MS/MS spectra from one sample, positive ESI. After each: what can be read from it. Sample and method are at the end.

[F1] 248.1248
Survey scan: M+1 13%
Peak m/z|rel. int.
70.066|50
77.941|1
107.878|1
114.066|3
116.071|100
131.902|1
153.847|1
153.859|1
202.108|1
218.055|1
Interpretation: Small ions: 116.071 C5H10NO2+, 70.066 C4H8N+. Possible markers: 70.066 (proline immonium). Ranked ion formulas (unconfirmed): C9H18N3O5+, score 0.29. It comes off at 559 s.

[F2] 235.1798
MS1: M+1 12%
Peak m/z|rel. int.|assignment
58.066|6|C3H8N+
86.097|100|C5H12N+
235.181|48|precursor
Interpretation: Ion C14H23N2O+, likely [M+H]+ of C14H22N2O; structure open. It comes off at 566 s.

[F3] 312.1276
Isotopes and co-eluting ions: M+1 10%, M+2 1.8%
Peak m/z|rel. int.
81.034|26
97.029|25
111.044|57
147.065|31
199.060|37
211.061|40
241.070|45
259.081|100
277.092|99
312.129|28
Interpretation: Precursor loses H2O + NH3 to 277.092. Small ions: 111.044 C6H7O2+, 97.029 C5H5O2+, 81.034 C5H5O+. It comes off at 582 s.

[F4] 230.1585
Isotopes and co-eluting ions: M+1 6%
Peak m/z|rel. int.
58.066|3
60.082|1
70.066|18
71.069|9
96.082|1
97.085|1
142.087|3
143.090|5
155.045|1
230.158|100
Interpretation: Composition C11H21N2O3+; not identified further. What was isolated is the M+1 isotope of that ion. It comes off at 586 s.

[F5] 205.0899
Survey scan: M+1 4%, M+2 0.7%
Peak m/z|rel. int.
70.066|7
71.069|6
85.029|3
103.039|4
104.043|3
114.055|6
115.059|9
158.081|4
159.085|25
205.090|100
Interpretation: Precursor loses CH2O2 to 159.085. Small ions: 103.039 C4H7O3+, 85.029 C4H5O2+. It comes off at 604 s.

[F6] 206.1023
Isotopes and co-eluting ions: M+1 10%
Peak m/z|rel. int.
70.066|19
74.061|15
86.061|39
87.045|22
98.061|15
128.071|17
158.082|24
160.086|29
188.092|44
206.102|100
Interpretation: Precursor loses H2O to 188.092, C5H8O4 to 74.061. Small ions: 158.082 C7H12NO3+, 128.071 C6H10NO2+, 98.061 C5H8NO+, 87.045 C4H7O2+, 86.061 C4H8NO+, 74.061 C3H8NO+, 70.066 C4H8N+. Possible markers: 70.066 (proline immonium). It comes off at 609 s.

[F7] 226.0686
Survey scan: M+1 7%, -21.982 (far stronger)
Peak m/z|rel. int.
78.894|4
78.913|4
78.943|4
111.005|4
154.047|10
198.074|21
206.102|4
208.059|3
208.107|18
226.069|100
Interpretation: Precursor loses H2O to 208.059, CO to 198.074. It comes off at 616 s.

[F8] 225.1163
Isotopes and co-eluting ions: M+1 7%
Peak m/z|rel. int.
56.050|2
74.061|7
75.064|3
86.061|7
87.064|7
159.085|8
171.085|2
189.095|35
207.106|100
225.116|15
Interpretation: Composition C8H18NO6+; not identified further. What was isolated is the M+1 isotope of that ion. It comes off at 627 s.

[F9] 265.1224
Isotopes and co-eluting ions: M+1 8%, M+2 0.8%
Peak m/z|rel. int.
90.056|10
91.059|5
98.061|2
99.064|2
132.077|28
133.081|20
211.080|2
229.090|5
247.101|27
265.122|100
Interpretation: Best ion formula, uncertain: C9H18N3O6+. What was isolated is the M+1 isotope of that ion. It comes off at 672 s.

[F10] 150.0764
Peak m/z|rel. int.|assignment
61.029|10|C2H5O2+ loss of C3H7NO2
68.050|56|C4H6N+ loss of CH6O4
69.034|32|C4H5O+ loss of CH7NO3
74.024|9|C2H4NO2+ loss of C3H8O2
86.061|58|C4H8NO+ loss of CH2O2 + H2O
87.045|35|C4H7O2+ loss of CH5NO2
104.071|100|C4H10NO2+ loss of CH2O2
114.055|20|C5H8NO2+ loss of 2 H2O
132.066|22|C5H10NO3+ loss of H2O
150.076|77|precursor
Interpretation: Tentatively NC(CC(O)CO)C(=O)O or a related isomer (C5H11NO4, [M+H]+). It comes off at 729 s.
Candidates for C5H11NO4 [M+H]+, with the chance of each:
- NC(CC(O)CO)C(=O)O 0.39
- 2-amino-4,4-dihydroxy-3-methylbutanoic acid, CC(C(O)O)C(N)C(=O)O 0.06
- none of these 0.55

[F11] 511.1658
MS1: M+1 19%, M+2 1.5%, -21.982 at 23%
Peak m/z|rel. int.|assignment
78.996|1|
79.028|1|
365.105|6|C12H22NaO11+
511.164|100|precursor
Interpretation: Composition C18H32NaO15+; not identified further. A better scan would help confirm this. It comes off at 735 s.

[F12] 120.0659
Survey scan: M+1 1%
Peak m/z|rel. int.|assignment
55.055|11|
56.050|23|C3H6N+ loss of CH2O2 + H2O
57.034|14|C3H5O+ loss of CH5NO2
74.061|46|C3H8NO+ loss of CH2O2
85.030|25|
85.035|4|
85.054|4|
103.039|100|C4H7O3+ loss of NH3
103.065|22|
120.066|31|precursor
Interpretation: Ion C4H10NO3+, likely [M+H]+ of C4H9NO3; structure open. Likely class: Carboxylic acids and derivatives. A better scan would help confirm this. It comes off at 736 s.
Candidates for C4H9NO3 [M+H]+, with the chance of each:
- threonine, CC(O)C(N)C(=O)O 0.14
- none of these 0.86

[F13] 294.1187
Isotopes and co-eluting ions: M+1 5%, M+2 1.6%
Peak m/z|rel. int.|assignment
55.055|7|C4H7+
96.045|5|C5H6NO+
97.029|4|C5H5O2+
100.076|3|C5H10NO+
178.086|4|C10H12NO2+
196.097|10|C10H14NO3+ loss of CH6O5
240.087|6|C11H14NO5+ loss of 3 H2O
258.098|17|C11H16NO6+ loss of 2 H2O
276.108|24|C11H18NO7+ loss of H2O
294.118|100|precursor
Interpretation: Ion C11H20NO8+, likely [M+H]+ of C11H19NO8; structure open. It comes off at 741 s.
Candidates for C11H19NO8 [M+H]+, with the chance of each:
- O=C(O)CCCCNC(=O)C1OC(O)C(O)C(O)C1O (in silico) 0.12
- CC(C)C(NC(=O)C1OC(O)C(O)C(O)C1O)C(=O)O (in silico) 0.06
- none of these 0.82

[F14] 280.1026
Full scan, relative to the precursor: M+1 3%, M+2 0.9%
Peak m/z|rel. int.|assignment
69.034|6|C4H5O+
87.045|8|C4H7O2+
96.045|6|C5H6NO+
97.029|9|C5H5O2+
182.081|13|C9H12NO3+ loss of CH6O5
226.071|8|C10H12NO5+ loss of 3 H2O
244.082|27|C10H14NO6+ loss of 2 H2O
262.092|27|C10H16NO7+ loss of H2O
262.128|10|
280.103|100|precursor
Interpretation: Ion C10H18NO8+, likely [M+H]+ of C10H17NO8; structure open. It comes off at 748 s.
Candidates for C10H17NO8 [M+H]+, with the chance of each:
- O=C(O)CCCNC(=O)C1OC(O)C(O)C(O)C1O (in silico) 0.12
- none of these 0.88

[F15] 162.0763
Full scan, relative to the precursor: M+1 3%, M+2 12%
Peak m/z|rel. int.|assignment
69.034|21|C4H5O+ loss of C2H7NO3
72.045|10|C3H6NO+ loss of C3H6O3
84.045|18|C4H6NO+ loss of C2H6O3
85.029|10|C4H5O2+ loss of C2H7NO2
96.045|24|C5H6NO+ loss of CH6O3
97.029|81|C5H5O2+ loss of CH7NO2
115.039|31|C5H7O3+ loss of CH5NO
127.039|28|C6H7O3+ loss of H2O + NH3
144.066|100|C6H10NO3+ loss of H2O
162.076|96|precursor
Interpretation: Tentatively Glucosamine, NC1C(O)OC(CO)C(O)C1O or a related isomer (C6H13NO5, [M+H-H2O]+). It comes off at 760 s.
Candidates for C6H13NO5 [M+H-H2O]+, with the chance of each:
- Glucosamine, NC1C(O)OC(CO)C(O)C1O 0.19
- 1-amino-3,4,5,6-tetrahydroxyhexan-2-one, NCC(=O)C(O)C(O)C(O)CO 0.15
- 3-amino-3-deoxy-glucopyranose, NC1C(O)C(O)OC(CO)C1O 0.09
- 2-amino-3,4,5,6-tetrahydroxyhexanal, NC(C=O)C(O)C(O)C(O)CO 0.06
- 4-amino-2-(hydroxymethyl)oxane-2,3,5-triol, NC1C(O)COC(O)(CO)C1O 0.04
- none of these 0.47

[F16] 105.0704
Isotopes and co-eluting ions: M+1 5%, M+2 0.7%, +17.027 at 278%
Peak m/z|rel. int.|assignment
53.039|4|C4H5+ loss of C4H4
71.883|2|
71.966|2|
77.039|4|C6H5+ loss of C2H4
77.945|2|
79.055|23|C6H7+ loss of C2H2
88.048|4|
95.050|10|
103.055|17|
105.070|100|precursor
Interpretation: Best ion formula, uncertain: C8H9+. This spectrum alone may not be enough to confirm it. It comes off at 827 s.

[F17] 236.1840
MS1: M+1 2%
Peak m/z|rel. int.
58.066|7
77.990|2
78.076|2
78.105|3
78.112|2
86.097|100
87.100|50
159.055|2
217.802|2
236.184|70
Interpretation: Ion C14H23N2O+, likely [M+H]+ of C14H22N2O; structure open. What was isolated is the M+1 isotope of that ion. It comes off at 976 s.

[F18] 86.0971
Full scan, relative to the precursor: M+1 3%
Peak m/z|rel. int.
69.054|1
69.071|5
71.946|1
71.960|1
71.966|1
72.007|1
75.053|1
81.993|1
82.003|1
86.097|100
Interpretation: Precursor loses NH3 to 69.071. It comes off at 1123 s.

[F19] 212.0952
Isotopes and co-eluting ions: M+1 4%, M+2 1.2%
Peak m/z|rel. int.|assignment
58.066|5|C3H8N+
59.050|1|C3H7O+
72.082|4|C4H10N+
88.077|1|C4H10NO+
90.092|2|C4H12NO+
123.011|3|C3H7O3S+ loss of C4H11NO
168.069|1|C5H14NO3S+ loss of C2H4O
212.095|100|precursor
Interpretation: Composition C7H18NO4S+; not identified further. It comes off at 1709 s.
Candidates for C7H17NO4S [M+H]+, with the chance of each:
- C[N+](C)(CCO)CCCS(=O)(=O)[O-] 0.30
- none of these 0.70

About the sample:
Species: Homo sapiens
Acquired on: Thermo Q Exactive HF hybrid Orbitrap
Preparation in this study: Stool polar metabolite extraction at 10 mg/mL; HILIC (SeQuant ZIC-pHILIC) LC-MS/MS on Thermo Q Exactive HF with data-dependent acquisition.
This injection: time: infancy; clinical group: peanut allergic; material: feces; chromatography: HILIC; SeQuant ZIC-pHILIC (150 x 2.1 mm,5um); allergic infant: Allergic infant
Data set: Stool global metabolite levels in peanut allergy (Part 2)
